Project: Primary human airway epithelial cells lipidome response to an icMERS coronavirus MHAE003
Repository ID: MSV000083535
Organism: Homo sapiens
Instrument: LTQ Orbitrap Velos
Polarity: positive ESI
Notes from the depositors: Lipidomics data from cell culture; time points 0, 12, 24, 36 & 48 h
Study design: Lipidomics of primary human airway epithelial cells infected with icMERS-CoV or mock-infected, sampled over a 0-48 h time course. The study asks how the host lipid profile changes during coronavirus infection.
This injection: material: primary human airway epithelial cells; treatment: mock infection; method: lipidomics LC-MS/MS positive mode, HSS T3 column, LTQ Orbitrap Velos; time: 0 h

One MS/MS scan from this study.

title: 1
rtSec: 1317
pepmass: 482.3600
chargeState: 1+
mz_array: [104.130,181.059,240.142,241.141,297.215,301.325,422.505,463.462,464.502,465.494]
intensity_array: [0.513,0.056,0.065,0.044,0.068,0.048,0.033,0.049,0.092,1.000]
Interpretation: Composition C24H53NO6P+; not identified further. A better scan would help confirm this.
